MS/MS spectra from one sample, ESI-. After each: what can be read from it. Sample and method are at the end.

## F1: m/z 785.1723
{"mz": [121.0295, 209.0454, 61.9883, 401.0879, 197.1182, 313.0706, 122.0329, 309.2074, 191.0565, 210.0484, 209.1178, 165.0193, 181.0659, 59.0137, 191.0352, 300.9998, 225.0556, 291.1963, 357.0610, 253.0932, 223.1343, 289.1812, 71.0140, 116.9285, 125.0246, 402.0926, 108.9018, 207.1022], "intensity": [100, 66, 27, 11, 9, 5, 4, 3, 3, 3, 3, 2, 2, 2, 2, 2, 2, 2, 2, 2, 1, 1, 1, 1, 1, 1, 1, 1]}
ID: Tentative composition C40H33O17-. CE 27.5.
Fragment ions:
  121.0295 C7H5O2-
  197.1182 C11H17O3-
  209.0454 C10H9O5-
  401.0879 C20H17O9-

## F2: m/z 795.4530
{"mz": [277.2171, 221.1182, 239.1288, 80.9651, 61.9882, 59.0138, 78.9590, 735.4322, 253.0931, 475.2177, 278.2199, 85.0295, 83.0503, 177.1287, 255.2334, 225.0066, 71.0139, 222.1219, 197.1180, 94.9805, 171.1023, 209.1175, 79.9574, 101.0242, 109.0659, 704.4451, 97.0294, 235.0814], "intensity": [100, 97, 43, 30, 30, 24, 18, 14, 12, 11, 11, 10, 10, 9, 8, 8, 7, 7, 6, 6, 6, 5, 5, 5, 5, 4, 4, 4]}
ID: Tentative composition C42H67O14-. CE 27.5.
Fragment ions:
  59.0138 C2H3O2-
  71.0139 C3H3O2-
  83.0503 C5H7O-
  85.0295 C4H5O2-
  101.0242 C4H5O3-
  109.0659 C7H9O-
  171.1023 C9H15O3-
  177.1287 C12H17O-
  197.1180 C11H17O3-
  221.1182 C13H17O3-
  239.1288 C13H19O4-
  253.0931 C9H17O8-
  255.2334 C16H31O2-
  277.2171 C18H29O2-
  475.2177 C22H35O11-
  735.4322 C40H63O12-

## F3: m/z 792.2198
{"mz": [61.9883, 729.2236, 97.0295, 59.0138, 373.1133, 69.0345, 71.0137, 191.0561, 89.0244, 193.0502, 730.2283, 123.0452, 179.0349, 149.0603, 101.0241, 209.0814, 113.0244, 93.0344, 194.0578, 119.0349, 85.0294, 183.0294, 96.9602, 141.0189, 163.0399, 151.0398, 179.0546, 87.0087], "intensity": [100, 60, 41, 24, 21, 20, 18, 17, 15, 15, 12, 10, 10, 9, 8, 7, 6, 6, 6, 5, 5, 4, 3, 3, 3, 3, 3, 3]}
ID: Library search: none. Formula: undetermined. Small ions: 123.0452 C7H7O2-, 113.0244 C5H5O3-, 101.0241 C4H5O3-, 97.0295 C5H5O2-, 93.0344 C6H5O-, 89.0244 C3H5O3-, 71.0137 C3H3O2-, 69.0345 C4H5O-, 59.0138 C2H3O2-. Often a marker: 89.0244 (lactate); isomers are possible. CE 27.5.

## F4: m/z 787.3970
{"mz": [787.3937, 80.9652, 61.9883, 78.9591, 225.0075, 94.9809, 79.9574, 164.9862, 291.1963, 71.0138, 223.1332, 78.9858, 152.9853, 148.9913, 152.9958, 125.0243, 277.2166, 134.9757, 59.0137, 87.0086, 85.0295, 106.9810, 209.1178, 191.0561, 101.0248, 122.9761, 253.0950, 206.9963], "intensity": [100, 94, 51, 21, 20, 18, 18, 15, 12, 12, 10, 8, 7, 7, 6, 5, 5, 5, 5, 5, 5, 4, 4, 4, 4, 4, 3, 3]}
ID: Tentative composition C39H63O14S-. CE 27.5.
Fragment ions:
  59.0137 C2H3O2-
  71.0138 C3H3O2-
  78.9858 CH3O2S-
  80.9652 HO3S-
  85.0295 C4H5O2-
  87.0086 C3H3O3-
  94.9809 CH3O3S-
  106.9810 C2H3O3S-
  125.0243 C6H5O3-
  134.9757 C3H3O4S-
  148.9913 C4H5O4S-
  164.9862 C4H5O5S-
  191.0561 C7H11O6-
  209.1178 C12H17O3-
  225.0075 C6H9O7S-
  291.1963 C18H27O3-
  787.3937 C39H63O14S- precursor

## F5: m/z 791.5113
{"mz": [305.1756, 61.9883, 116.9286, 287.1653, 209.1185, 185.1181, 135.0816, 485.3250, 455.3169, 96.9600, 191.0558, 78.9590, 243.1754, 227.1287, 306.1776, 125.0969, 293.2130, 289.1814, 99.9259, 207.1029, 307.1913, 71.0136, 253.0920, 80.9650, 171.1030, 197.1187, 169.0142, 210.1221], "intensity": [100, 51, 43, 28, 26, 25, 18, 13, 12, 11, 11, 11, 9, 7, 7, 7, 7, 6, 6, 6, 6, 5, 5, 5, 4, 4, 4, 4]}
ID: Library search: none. Formula: undetermined. Small ions: 135.0816 C9H11O-, 71.0136 C3H3O2-. CE 27.5.

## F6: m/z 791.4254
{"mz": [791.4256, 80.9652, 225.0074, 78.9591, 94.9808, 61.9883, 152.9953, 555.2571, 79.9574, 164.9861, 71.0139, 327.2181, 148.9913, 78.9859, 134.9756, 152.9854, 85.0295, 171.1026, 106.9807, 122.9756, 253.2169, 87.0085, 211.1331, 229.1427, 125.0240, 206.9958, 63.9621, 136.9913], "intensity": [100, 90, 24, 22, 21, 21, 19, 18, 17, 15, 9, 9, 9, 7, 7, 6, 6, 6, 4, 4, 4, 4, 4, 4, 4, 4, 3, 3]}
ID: Tentative composition C39H67O14S-. CE 27.5.
Fragment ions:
  71.0139 C3H3O2-
  78.9859 CH3O2S-
  80.9652 HO3S-
  85.0295 C4H5O2-
  87.0085 C3H3O3-
  94.9808 CH3O3S-
  106.9807 C2H3O3S-
  122.9756 C2H3O4S-
  134.9756 C3H3O4S-
  148.9913 C4H5O4S-
  164.9861 C4H5O5S-
  171.1026 C9H15O3-
  225.0074 C6H9O7S-
  253.2169 C16H29O2-
  327.2181 C18H31O5-
  791.4256 C39H67O14S- precursor

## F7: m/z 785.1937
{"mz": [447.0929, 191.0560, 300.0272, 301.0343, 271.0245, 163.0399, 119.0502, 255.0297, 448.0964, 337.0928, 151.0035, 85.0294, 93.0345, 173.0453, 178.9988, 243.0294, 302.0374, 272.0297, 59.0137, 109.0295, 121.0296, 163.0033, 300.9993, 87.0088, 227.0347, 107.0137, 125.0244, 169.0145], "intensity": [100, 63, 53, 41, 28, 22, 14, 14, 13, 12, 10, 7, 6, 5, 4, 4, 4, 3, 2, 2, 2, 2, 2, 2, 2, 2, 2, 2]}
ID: Tentatively COc1cc(C=CC(=O)OCC2OC(OC3C(Oc4c(-c5ccc(O)c(O)c5)oc5cc(O)cc(O)c5c4=O)OC(C)C(O)C3O)C(O)C(O)C2O)ccc1O or a related isomer (C37H38O19, [M-H]-). Class: Flavonoids. CE 27.5.
Fragment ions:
  85.0294 C4H5O2-
  93.0345 C6H5O-
  119.0502 C8H7O-
  163.0399 C9H7O3-
  173.0453 C7H9O5-
  191.0560 C7H11O6-
  300.0272 C15H8O7-•
  337.0928 C16H17O8-
  447.0929 C21H19O11-

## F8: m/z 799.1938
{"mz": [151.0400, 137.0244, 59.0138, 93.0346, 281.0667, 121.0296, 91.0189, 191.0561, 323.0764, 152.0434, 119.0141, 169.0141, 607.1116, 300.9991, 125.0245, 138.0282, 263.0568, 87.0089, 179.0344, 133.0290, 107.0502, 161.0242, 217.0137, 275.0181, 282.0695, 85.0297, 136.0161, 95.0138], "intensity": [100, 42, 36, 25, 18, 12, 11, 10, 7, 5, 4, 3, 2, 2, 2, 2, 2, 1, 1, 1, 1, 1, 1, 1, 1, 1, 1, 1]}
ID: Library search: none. Formula: undetermined. Small ions: 93.0346 C6H5O-, 59.0138 C2H3O2-. Often a marker: 93.0346 (phenolate); isomers are possible. CE 27.5.

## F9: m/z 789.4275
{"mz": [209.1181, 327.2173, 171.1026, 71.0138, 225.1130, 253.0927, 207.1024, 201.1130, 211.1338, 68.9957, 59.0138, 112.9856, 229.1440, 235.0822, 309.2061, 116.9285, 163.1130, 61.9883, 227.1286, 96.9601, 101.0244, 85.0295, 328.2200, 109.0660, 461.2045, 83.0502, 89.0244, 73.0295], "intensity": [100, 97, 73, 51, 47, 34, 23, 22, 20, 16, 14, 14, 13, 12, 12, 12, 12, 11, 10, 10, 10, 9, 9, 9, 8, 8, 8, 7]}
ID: Tentative composition C39H65O16-. CE 27.5.
Fragment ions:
  59.0138 C2H3O2-
  71.0138 C3H3O2-
  73.0295 C3H5O2-
  83.0502 C5H7O-
  85.0295 C4H5O2-
  89.0244 C3H5O3-
  101.0244 C4H5O3-
  109.0660 C7H9O-
  163.1130 C11H15O-
  171.1026 C9H15O3-
  201.1130 C10H17O4-
  207.1024 C12H15O3-
  209.1181 C12H17O3-
  211.1338 C12H19O3-
  225.1130 C12H17O4-
  227.1286 C12H19O4-
  229.1440 C12H21O4-
  235.0822 C9H15O7-
  253.0927 C9H17O8-
  327.2173 C18H31O5-
  461.2045 C21H33O11-

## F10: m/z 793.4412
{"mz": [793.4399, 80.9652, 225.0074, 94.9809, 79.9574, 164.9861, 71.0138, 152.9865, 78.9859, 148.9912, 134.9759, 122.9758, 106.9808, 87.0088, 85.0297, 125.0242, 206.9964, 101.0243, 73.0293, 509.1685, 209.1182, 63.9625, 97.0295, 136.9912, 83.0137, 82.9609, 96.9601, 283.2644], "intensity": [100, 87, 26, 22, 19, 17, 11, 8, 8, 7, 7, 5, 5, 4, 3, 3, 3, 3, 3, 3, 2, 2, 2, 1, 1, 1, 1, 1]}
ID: Tentatively the lipid SQDG 30:2;O2 (C39H70O14S, [M-H]-). CE 27.5.
Fragment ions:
  71.0138 C3H3O2-
  78.9859 CH3O2S-
  80.9652 HO3S-
  87.0088 C3H3O3-
  94.9809 CH3O3S-
  106.9808 C2H3O3S-
  122.9758 C2H3O4S-
  134.9759 C3H3O4S-
  148.9912 C4H5O4S-
  152.9865 C3H5O5S-
  164.9861 C4H5O5S-
  225.0074 C6H9O7S-
  793.4399 C39H69O14S- precursor

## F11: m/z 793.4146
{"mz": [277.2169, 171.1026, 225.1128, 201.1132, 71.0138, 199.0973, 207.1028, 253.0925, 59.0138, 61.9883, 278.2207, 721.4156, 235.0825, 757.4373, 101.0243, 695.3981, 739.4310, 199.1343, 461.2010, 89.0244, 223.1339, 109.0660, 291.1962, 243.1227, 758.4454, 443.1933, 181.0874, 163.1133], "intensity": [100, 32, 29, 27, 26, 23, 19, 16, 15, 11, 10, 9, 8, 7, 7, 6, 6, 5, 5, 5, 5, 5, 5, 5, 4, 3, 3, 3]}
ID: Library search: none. Formula: undetermined. Small ions: 101.0243 C4H5O3-, 71.0138 C3H3O2-, 59.0138 C2H3O2-. CE 27.5.

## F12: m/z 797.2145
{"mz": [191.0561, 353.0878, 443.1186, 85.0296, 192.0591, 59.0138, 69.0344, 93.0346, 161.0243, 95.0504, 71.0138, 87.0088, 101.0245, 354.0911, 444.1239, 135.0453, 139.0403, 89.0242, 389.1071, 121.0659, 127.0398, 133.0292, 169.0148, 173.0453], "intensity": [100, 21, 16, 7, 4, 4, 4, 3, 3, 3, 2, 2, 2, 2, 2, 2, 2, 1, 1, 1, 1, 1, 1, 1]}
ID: Tentative composition C35H41O21-. CE 27.5.
Fragment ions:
  59.0138 C2H3O2-
  85.0296 C4H5O2-
  191.0561 C7H11O6-
  353.0878 C16H17O9-

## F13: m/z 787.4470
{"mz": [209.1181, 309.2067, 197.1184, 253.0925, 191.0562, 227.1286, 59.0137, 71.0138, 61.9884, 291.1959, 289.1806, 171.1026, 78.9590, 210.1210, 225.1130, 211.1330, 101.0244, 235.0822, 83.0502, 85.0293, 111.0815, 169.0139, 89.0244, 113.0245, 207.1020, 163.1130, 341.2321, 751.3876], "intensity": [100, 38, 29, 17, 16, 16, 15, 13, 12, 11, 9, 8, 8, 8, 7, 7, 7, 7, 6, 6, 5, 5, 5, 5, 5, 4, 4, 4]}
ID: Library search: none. Formula: undetermined. Small ions: 101.0244 C4H5O3-, 85.0293 C4H5O2-, 83.0502 C5H7O-, 71.0138 C3H3O2-, 59.0137 C2H3O2-. CE 27.5.

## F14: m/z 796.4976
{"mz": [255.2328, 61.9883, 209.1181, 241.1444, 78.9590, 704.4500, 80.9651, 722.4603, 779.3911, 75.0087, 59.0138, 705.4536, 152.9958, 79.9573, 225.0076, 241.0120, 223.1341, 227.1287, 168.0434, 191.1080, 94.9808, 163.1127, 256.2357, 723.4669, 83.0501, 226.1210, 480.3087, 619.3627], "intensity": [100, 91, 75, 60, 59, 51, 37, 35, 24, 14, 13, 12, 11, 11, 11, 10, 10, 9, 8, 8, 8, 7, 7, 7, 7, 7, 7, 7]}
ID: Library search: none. Formula: undetermined. Small ions: 83.0501 C5H7O-, 75.0087 C2H3O3-, 59.0138 C2H3O2-. CE 27.5.

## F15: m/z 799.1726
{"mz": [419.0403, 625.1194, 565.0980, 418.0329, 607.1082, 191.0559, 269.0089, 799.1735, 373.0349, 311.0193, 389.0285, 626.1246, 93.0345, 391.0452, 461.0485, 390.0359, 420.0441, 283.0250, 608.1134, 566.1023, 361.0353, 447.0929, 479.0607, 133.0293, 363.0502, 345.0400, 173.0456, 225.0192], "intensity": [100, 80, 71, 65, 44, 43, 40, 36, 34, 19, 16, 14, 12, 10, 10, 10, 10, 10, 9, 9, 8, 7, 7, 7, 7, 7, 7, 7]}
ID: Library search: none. Formula: undetermined. Small ions: 93.0345 C6H5O-. CE 27.5.

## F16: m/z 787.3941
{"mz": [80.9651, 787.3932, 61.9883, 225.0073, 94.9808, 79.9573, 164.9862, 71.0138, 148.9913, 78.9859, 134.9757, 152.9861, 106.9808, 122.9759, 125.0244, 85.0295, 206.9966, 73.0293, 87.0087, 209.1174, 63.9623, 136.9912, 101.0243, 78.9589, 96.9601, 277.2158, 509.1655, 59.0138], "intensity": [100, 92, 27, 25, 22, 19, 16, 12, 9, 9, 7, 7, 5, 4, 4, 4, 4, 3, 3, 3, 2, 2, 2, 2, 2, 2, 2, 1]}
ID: Tentative composition C39H63O14S-. CE 27.5.
Fragment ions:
  71.0138 C3H3O2-
  78.9859 CH3O2S-
  80.9651 HO3S-
  94.9808 CH3O3S-
  106.9808 C2H3O3S-
  122.9759 C2H3O4S-
  125.0244 C6H5O3-
  134.9757 C3H3O4S-
  148.9913 C4H5O4S-
  152.9861 C3H5O5S-
  164.9862 C4H5O5S-
  225.0073 C6H9O7S-
  787.3932 C39H63O14S- precursor

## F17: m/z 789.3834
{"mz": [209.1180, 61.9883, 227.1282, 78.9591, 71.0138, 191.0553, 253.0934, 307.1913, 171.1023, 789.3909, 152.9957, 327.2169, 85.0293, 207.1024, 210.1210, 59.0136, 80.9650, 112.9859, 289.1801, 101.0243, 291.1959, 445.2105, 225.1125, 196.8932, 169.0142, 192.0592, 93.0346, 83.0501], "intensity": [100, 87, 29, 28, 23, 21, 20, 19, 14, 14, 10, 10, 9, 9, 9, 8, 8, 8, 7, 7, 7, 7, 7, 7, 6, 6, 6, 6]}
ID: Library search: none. Formula: undetermined. Small ions: 101.0243 C4H5O3-, 93.0346 C6H5O-, 85.0293 C4H5O2-, 83.0501 C5H7O-, 71.0138 C3H3O2-, 59.0136 C2H3O2-. CE 27.5.

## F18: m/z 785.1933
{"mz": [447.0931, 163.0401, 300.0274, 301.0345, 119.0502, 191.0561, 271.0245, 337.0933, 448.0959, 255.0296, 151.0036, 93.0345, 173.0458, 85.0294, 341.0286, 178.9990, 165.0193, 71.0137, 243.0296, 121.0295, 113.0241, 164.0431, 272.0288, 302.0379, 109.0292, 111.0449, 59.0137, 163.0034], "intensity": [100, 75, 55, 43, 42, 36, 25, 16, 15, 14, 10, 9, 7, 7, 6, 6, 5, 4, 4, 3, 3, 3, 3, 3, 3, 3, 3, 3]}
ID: Tentatively COc1cc(C=CC(=O)OCC2OC(OC3C(Oc4c(-c5ccc(O)c(O)c5)oc5cc(O)cc(O)c5c4=O)OC(C)C(O)C3O)C(O)C(O)C2O)ccc1O or a related isomer (C37H38O19, [M-H]-). Class: Flavonoids. CE 27.5.
Fragment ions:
  71.0137 C3H3O2-
  85.0294 C4H5O2-
  93.0345 C6H5O-
  119.0502 C8H7O-
  163.0401 C9H7O3-
  165.0193 C8H5O4-
  173.0458 C7H9O5-
  191.0561 C7H11O6-
  300.0274 C15H8O7-•
  337.0933 C16H17O8-
  447.0931 C21H19O11-

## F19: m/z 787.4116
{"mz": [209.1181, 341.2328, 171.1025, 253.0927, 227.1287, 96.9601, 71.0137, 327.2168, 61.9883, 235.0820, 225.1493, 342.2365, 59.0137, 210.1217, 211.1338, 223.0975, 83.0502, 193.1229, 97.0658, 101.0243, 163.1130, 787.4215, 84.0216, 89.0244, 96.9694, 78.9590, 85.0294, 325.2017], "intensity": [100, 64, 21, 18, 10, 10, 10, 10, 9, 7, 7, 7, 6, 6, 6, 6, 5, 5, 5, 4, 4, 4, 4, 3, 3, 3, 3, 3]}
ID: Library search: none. Formula: undetermined. Small ions: 83.0502 C5H7O-, 71.0137 C3H3O2-, 59.0137 C2H3O2-. CE 27.5.

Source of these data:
Organism listed for the study: Nyssa sinensis
MS platform: Q Exactive
Project: Reference metabolome of Nyssa sinensis, several tissues, redundant spectra removed
